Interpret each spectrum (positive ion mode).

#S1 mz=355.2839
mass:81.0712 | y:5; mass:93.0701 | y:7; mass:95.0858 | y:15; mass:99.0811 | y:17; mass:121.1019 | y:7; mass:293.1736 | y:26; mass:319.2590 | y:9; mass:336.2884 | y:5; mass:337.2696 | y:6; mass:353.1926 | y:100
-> Ion C21H39O4+, likely [M+H]+ of C21H38O4; structure open. Some main peaks are unassigned, so the spectrum may be mixed. RT 3.8 min.

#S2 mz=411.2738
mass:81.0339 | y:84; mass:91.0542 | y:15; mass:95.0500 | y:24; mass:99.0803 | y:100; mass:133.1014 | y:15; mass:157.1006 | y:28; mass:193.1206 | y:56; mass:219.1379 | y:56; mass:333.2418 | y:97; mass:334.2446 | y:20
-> Tentative composition C23H39O6+. RT 4.0 min.
Fragment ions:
  81.0339 C5H5O+
  91.0542 C7H7+
  99.0803 C6H11O+
  133.1014 C10H13+
  157.1006 C12H13+
  219.1379 C14H19O2+
  333.2418 C21H33O3+

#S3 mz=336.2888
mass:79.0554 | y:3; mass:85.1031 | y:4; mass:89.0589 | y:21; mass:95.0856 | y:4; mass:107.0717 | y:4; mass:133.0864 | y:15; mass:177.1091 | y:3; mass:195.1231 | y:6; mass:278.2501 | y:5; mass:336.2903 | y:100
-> Tentative composition C21H38NO2+. RT 4.1 min.

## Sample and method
Organism: Homo sapiens
Mass spectrometer: maXis
Study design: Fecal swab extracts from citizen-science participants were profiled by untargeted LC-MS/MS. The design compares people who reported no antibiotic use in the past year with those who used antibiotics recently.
Material: feces (swab extract)
Method: RP C18 LC-MS/MS positive, maXis qTOF
Extract: 90% ethanol
Dataset: AMG 500 antibiotics 09222016
Tags: Fecal, American Gut, antibiotic
Repository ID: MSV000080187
